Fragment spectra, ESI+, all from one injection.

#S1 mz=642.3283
> 40 %: 131.050 [C9H7O+]	279.178	297.188	357.210 [C15H33O9+] | 10–40 %: 269.194	298.192	315.199	339.199 [C15H31O8+]	375.220 [C25H29NO2+•]	399.219 [C27H29NO2+•]	417.230 [C27H31NO3+•]	505.267 [C27H39NO8+•]	547.273	565.291
Result: Likely formula C35H44O10 ([M+NH4]+, ion C35H48NO10+). A better scan would help confirm this. Eluted at 391 s.

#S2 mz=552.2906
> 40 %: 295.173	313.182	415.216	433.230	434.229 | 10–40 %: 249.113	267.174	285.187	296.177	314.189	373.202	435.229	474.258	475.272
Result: Unassigned. Eluted at 392 s.

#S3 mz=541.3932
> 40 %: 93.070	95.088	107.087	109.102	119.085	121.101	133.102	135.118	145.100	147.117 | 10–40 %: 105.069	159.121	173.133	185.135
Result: Ion formula C30H54NO7+; adduct and structure open. The selected precursor is its M+1 isotope peak. Eluted at 393 s.

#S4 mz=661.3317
> 40 %: 83.050	106.038	297.151 [C22H19N+•]	375.187 [C14H31O11+] | 10–40 %: 107.085 [C8H11+]	147.086	153.090 [C9H13O2+]	191.109	299.181 [C11H27N2O7+]	299.196 [C15H27N2O4+]	315.161 [C22H21NO+•]	343.158 [C13H27O10+]	376.187 [C21H28O6+•]	661.333 [C34H49N2O11+ precursor]
Result: Best ion formula, uncertain: C34H49N2O11+. This ion alone may not settle the call. Eluted at 398 s.

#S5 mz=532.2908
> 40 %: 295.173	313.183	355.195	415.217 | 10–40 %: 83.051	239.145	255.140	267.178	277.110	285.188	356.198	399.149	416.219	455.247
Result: Best ion formula, uncertain: C29H42NO8+. This ion alone may not settle the call. Eluted at 399 s.

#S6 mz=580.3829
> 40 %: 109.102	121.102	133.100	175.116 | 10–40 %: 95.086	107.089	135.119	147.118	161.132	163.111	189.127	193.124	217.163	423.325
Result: Small ions: 161.132 C12H17+. Eluted at 400 s.

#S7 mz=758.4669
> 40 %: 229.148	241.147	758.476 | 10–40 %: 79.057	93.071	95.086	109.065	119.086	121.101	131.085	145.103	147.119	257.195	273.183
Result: Small ions: 131.085 C10H11+, 109.065 C7H9O+. Eluted at 402 s.

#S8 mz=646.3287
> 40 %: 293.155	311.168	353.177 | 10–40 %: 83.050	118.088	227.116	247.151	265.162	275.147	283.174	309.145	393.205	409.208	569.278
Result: Small ions: 83.050 C5H7O+. Eluted at 402 s.

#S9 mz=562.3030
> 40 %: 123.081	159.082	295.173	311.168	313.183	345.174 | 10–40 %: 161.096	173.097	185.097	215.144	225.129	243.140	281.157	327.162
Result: Not annotated. Eluted at 406 s.

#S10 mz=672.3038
> 40 %: 105.034	293.157	311.168 [C13H27O8+]	413.202 [C17H33O11+] | 10–40 %: 173.099	283.177 [C15H25NO4+•]	329.176 [C23H23NO+•]	353.178 [C25H23NO+•]	371.190 [C15H31O10+]	414.203	431.212 [C17H35O12+]	473.224 [C22H35NO10+•]	535.244	595.262 [C29H41NO12+•]
Result: Ion formula C35H46NO12+; adduct and structure open. Eluted at 407 s.

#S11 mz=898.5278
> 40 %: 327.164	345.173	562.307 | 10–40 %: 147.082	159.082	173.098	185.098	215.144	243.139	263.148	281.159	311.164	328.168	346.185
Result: Not annotated. Eluted at 408 s.

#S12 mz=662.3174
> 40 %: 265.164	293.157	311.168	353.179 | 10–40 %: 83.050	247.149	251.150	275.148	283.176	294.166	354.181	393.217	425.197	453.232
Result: Likely formula C34H44O12 ([M+NH4]+, ion C34H48NO12+). Eluted at 410 s.

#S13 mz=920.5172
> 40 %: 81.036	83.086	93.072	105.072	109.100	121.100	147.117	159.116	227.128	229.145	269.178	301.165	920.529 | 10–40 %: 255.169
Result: Small ions: 159.116 C12H15+, 147.117 C11H15+. Eluted at 411 s.

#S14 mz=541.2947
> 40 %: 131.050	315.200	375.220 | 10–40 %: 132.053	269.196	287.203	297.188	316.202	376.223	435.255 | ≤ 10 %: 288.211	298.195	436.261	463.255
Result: Unknown. Eluted at 411 s.

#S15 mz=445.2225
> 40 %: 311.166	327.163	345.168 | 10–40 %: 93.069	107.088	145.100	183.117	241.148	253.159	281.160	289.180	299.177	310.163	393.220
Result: Ion formula C25H33O7+; adduct and structure open. Eluted at 412 s.

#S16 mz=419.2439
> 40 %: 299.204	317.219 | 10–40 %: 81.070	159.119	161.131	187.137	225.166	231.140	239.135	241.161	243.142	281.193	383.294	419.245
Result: Best ion formula, uncertain: C24H35O6+. Much of the strong signal is not assigned to this ion. Eluted at 412 s.

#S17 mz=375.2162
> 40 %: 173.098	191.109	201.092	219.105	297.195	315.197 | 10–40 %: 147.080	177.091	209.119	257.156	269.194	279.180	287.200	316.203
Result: Best ion formula, uncertain: C22H31O5+. Much of the strong signal is not assigned to this ion. Eluted at 412 s.

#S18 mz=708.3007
> 40 %: 105.033 [C7H5O+] | 10–40 %: 281.158 [C12H25O7+]	299.171 [C15H25NO5+•]	309.153 [C13H25O8+]	327.160 [C23H21NO+•]	403.200 [C22H29NO6+•]	449.206	613.254	631.265 | ≤ 10 %: 203.073	253.162	431.186 [C27H27O5+]	509.221	673.287
Result: Best ion formula, uncertain: C38H46NO12+. A better scan would help confirm this. Eluted at 413 s.

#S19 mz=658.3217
> 40 %: 279.178	297.188	339.199 [C15H31O8+]	357.210 [C15H33O9+]	419.227 [C20H35O9+] | 10–40 %: 105.034 [C7H5O+]	269.192	298.193	315.197 [C23H25N+•]	399.221 [C17H35O10+]	401.215 [C20H33O8+]	417.232 [C17H37O11+]	461.234 [C32H31NO2+•]	658.324 [C35H48NO11+ precursor]
Result: Best ion formula, uncertain: C35H48NO11+. This ion alone may not settle the call. Eluted at 415 s.

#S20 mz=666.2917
> 40 %: 105.034 [C7H5O+] | 10–40 %: 281.158 [C12H25O7+]	299.169 [C12H27O8+]	317.181	327.163 [C13H27O9+]	449.200 [C20H33O11+]	571.238 [C30H37NO10+•]	589.243 [C34H37O9+ (loss of C2H7NO2)]	631.258 | ≤ 10 %: 123.076	203.074	271.171	345.173	421.201 [C26H29O5+]
Result: Likely formula C36H40O11 ([M+NH4]+, ion C36H44NO11+). A better scan would help confirm this. Eluted at 415 s.

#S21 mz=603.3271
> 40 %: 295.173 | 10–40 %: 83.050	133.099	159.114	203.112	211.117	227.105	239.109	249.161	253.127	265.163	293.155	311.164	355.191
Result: Small ions: 83.050 C5H7O+. Eluted at 422 s.

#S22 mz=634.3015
> 40 %: 105.035	283.173	301.181 [C22H23N+•]	311.165 [C23H21N+•]	329.178 [C23H23NO+•]	347.185 [C20H27O5+]	469.228 [C23H35NO9+•] | 10–40 %: 107.087	161.099	269.155	287.169	293.161 [C16H23NO4+•]	451.214 [C30H29NO3+•]	470.228 [C27H34O7+•]
Result: Ion formula C36H44NO9+; adduct and structure open. A better scan would help confirm this. Eluted at 429 s.

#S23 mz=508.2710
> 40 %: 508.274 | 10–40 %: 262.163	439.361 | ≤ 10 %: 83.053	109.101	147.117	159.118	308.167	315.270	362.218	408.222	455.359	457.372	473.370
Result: Small ions: 147.117 C11H15+, 109.101 C8H13+. Eluted at 431 s.

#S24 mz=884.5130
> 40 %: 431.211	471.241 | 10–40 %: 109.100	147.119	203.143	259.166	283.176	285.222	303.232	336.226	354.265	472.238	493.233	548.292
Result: Small ions: 109.100 C8H13+. Eluted at 432 s.

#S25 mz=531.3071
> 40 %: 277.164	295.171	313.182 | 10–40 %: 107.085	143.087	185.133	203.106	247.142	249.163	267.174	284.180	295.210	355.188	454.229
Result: Small ions: 107.085 C8H11+. Eluted at 433 s.

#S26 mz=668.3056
> 40 %: 105.034 [C7H5O+]	291.141	309.152 [C13H25O8+]	327.163 [C13H27O9+] | 10–40 %: 83.048	163.076	191.072 [C14H9N+•]	263.145	281.156	328.165	369.172 [C25H23NO2+•] | ≤ 10 %: 267.146	351.161	449.205
Result: Likely formula C36H42O11 ([M+NH4]+, ion C36H46NO11+). Eluted at 433 s.

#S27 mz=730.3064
> 40 %: 311.167 [C23H21N+•]	329.178 [C23H23NO+•]	371.187 [C25H25NO2+•]	413.205 [C20H31NO8+•]	531.226 [C31H33NO7+•] | 10–40 %: 101.024 [C4H5O3+]	105.033 [C7H5O+]	265.163 [C12H25O6+]	293.156	353.179 [C15H29O9+]	431.212 [C17H35O12+]	493.227 [C22H37O12+]	595.261 [C29H41NO12+•]	653.262
Result: Best ion formula, uncertain: C37H48NO14+. Eluted at 434 s.

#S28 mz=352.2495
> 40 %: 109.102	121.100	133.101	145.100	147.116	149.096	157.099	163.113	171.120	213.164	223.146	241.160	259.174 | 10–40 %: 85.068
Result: Best ion formula, uncertain: C20H34NO4+. Eluted at 435 s.

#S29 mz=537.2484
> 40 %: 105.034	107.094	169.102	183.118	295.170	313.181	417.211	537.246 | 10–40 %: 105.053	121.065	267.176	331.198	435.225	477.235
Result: Best ion formula, uncertain: C31H37O8+. A better scan would help confirm this. Eluted at 436 s.

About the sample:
Organism or sample type: Euphorbia segetalis
Acquired on: Maxis II q-TOF
Preparation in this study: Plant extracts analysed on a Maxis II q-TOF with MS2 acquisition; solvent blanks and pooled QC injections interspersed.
Dataset: Various plant parts
Keywords: Euphorbia, LC-MS
